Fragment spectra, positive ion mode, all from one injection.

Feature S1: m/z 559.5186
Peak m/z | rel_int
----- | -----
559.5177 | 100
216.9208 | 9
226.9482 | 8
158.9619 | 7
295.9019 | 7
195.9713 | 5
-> Reads as inorganic or metal-containing ion. Retention 12.5 min.

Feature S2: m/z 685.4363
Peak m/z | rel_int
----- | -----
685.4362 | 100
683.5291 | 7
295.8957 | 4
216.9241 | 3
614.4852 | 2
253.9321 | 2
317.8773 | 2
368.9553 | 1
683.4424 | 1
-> Ion formula probably C42H63NaO4P+. Another ion of the same compound would help confirm this. Retention 11.7 min.

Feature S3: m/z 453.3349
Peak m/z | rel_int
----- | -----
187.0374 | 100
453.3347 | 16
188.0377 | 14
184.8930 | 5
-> Ion formula probably C28H46NaO3+. Another ion of the same compound would help confirm this. Retention 10.6 min.
Annotated peaks: 453.3347 C28H46NaO3+ (precursor); 187.0374 C9H8NaO3+

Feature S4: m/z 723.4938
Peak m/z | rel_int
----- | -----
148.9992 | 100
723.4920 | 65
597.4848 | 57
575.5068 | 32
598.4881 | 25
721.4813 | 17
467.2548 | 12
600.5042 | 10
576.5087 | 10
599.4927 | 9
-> Ranked ion formulas (unconfirmed): C36H72N2O10P+ (score 0.13, explains 85%). Retention 13.1 min.

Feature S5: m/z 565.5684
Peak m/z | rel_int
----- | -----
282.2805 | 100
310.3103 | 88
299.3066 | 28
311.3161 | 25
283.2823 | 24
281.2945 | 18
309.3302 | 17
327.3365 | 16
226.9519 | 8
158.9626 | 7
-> Ion formula probably C36H73N2O2+. This spectrum alone may not be enough to confirm it. Retention 13.1 min.
Ranked candidates for C36H72N2O2 [M+H]+: N-[2-(hexadecanoylamino)ethyl]octadecanamide, CCCCCCCCCCCCCCCCCC(=O)NCCNC(=O)CCCCCCCCCCCCCCC (0.11); CCCCCCCCCCCCCCCC(=O)NCCN(CC)C(=O)CCCCCCCCCCCCCCC (in silico) (0.05); other (0.84)
Annotated peaks: 310.3103 C20H40NO+; 299.3066 C18H39N2O+; 282.2805 C18H36NO+

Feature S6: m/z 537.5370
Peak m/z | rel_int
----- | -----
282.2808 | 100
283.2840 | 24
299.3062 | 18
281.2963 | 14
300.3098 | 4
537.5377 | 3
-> [M+H]+ of C34H68N2O2; a weak lead is N-[2-(hexadecanoylamino)ethyl]hexadecanamide, CCCCCCCCCCCCCCCC(=O)NCCNC(=O)CCCCCCCCCCCCCCC or something close to it. Class: Fatty Acyls. Retention 11.9 min.
Ranked candidates for C34H68N2O2 [M+H]+: N-[2-(hexadecanoylamino)ethyl]hexadecanamide, CCCCCCCCCCCCCCCC(=O)NCCNC(=O)CCCCCCCCCCCCCCC (0.68); other (0.32)
Annotated peaks: 537.5377 C34H69N2O2+ (precursor); 299.3062 C18H39N2O+; 282.2808 C18H36NO+; 281.2963 C18H37N2+

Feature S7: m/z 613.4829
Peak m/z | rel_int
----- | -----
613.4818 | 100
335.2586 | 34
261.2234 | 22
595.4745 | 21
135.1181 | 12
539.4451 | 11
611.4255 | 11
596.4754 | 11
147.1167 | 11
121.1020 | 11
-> Ion C39H65O5+, likely [M+H]+ of C39H64O5; structure open. Class: Glycerolipids. Retention 10.1 min.
Annotated peaks: 613.4818 C39H65O5+ (precursor); 595.4745 C39H63O4+ loss of H2O; 335.2586 C21H35O3+; 261.2234 C18H29O+; 147.1167 C11H15+; 135.1181 C10H15+; 121.1020 C9H13+

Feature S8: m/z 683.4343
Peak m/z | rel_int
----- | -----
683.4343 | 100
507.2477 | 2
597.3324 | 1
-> Ion formula probably C35H64NaO11+. Another ion of the same compound would help confirm this. Retention 7.5 min.

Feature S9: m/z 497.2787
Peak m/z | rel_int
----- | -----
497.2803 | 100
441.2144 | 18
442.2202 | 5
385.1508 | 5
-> Ion formula probably C32H37N2O3+. This scan alone may not settle the call. Retention 8.1 min.

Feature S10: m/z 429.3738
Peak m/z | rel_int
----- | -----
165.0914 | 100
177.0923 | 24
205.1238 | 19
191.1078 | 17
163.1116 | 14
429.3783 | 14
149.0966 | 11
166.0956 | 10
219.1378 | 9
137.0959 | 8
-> Ion C29H49O2+, likely [M+H]+ of C29H48O2; structure open. Retention 10.6 min.
Ranked candidates for C29H48O2 [M+H]+: C=C(C)CCCC(C)CCCC(C)CCCC1(C)CCc2c(C)c(O)c(C)c(C)c2O1 (0.30); C=C(C)C(CCC(C)CCCC(C)C)CCC1(C)CCc2c(C)c(O)c(C)c(C)c2O1 (0.03); other (0.67)
Annotated peaks: 429.3783 C29H49O2+ (precursor); 219.1378 C14H19O2+; 205.1238 C13H17O2+; 191.1078 C12H15O2+; 177.0923 C11H13O2+; 165.0914 C10H13O2+; 163.1116 C11H15O+; 149.0966 C10H13O+; 137.0959 C9H13O+

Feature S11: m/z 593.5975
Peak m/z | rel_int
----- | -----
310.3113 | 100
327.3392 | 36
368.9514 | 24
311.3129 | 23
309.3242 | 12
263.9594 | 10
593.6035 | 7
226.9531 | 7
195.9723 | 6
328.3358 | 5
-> Likely CCCCCCCCCCCCCCCCCC(=O)NCCNC(=O)CCCCCCCCCCCCCCCCC or a close isomer (C38H76N2O2, [M+H]+). Retention 11.8 min.
Ranked candidates for C38H76N2O2 [M+H]+: CCCCCCCCCCCCCCCCCC(=O)NCCNC(=O)CCCCCCCCCCCCCCCCC (0.74); other (0.26)
Annotated peaks: 593.6035 C38H77N2O2+ (precursor); 327.3392 C20H43N2O+; 310.3113 C20H40NO+

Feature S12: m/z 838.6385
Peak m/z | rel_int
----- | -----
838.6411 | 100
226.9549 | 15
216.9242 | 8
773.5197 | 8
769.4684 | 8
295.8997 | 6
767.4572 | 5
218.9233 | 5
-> The ion is C46H89NNaO10+. Another ion of the same compound would help confirm this. Retention 11.4 min.

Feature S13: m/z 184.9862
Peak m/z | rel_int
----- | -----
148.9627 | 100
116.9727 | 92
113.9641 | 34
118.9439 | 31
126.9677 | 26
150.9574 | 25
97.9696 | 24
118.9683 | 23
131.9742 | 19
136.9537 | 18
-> Reads as inorganic or metal-containing ion. Retention 13.3 min.

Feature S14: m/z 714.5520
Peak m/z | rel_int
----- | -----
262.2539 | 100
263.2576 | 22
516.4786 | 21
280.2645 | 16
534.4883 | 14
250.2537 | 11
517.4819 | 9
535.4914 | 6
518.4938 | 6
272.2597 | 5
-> A weak lead: HexCer 34:2;O3, C40H75NO9, [M+H]+. Retention 9.9 min.
Annotated peaks: 534.4883 C34H64NO3+; 518.4938 C34H64NO2+; 516.4786 C34H62NO2+; 280.2645 C18H34NO+; 272.2597 C16H34NO2+; 262.2539 C18H32N+; 250.2537 C17H32N+

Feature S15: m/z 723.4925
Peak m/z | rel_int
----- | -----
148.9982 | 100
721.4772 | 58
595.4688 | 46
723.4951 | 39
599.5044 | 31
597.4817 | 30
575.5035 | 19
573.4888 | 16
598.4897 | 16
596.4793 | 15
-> Ion C39H73NaO8P+, likely [M+Na]+ of C39H73O8P; structure open. This scan alone may not settle the call. Retention 10.0 min.
Ranked candidates for C39H73O8P [M+Na]+: 1-palmitoyl-2-linoleoyl-glycero-3-phosphoethanol, CCCCCC=CCC=CCCCCCCCC(=O)OC(COC(=O)CCCCCCCCCCCCCCC)COP(=O)(O)OCC (0.30); CCCCCC=CCC=CCCCCCCCC(=O)OCC(COP(=O)(O)OCC)OC(=O)CCCCCCCCCCCCCCC (0.15); CCCCCC=CCC=CCCCCCCCC(=O)OC(COC(=O)C(C)CCCCCCCCCCCCC)COP(=O)(O)OCC (0.03); other (0.52)
Annotated peaks: 723.4951 C39H73NaO8P+ (precursor); 599.5044 C37H68NaO4+; 148.9982 C2H7NaO4P+

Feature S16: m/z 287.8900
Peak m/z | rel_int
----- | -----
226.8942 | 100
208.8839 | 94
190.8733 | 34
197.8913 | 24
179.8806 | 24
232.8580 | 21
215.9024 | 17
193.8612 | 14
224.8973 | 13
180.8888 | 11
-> Reads as inorganic or metal-containing ion. Retention 13.3 min.

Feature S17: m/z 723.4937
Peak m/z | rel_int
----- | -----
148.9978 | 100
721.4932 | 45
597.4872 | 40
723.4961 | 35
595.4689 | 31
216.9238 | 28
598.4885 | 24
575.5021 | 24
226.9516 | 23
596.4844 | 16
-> Ion C39H73NaO8P+, likely [M+Na]+ of C39H73O8P; structure open. Retention 11.2 min.
Ranked candidates for C39H73O8P [M+Na]+: 1-palmitoyl-2-linoleoyl-glycero-3-phosphoethanol, CCCCCC=CCC=CCCCCCCCC(=O)OC(COC(=O)CCCCCCCCCCCCCCC)COP(=O)(O)OCC (0.18); CCCCCC=CCC=CCCCCCCCC(=O)OCC(COP(=O)(O)OCC)OC(=O)CCCCCCCCCCCCCCC (0.09); CCCCCC=CCC=CCCCCCCCC(=O)OC(COC(=O)C(C)CCCCCCCCCCCCC)COP(=O)(O)OCC (0.09); CCCCCCC=CCC=CCCCCCCCCCC(=O)OC(COC(=O)CCCCCCCCCCCC)COP(=O)(O)OCC (0.04); CCCCC=CCCCCCCCC(=O)OCC(COP(=O)(O)OCC)OC(=O)CCCCCCCCCC=CCCCCCCCC (0.04); other (0.56)
Annotated peaks: 575.5021 C35H68NaO4+; 148.9978 C2H7NaO4P+

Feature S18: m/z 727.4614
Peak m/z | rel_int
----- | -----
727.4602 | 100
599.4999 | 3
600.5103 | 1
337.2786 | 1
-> Ion formula probably C37H68NaO12+. Another ion of the same compound would help confirm this. Retention 7.5 min.

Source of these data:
Source given for the study: food metagenome
Instrument: maXis
Study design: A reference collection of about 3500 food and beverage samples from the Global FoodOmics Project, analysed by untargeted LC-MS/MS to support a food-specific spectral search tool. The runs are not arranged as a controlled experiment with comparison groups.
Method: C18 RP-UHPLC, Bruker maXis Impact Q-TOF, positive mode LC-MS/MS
Extract: ethanol
Material: food and beverage
Title: Global Foodomics dataset 3500
Accession: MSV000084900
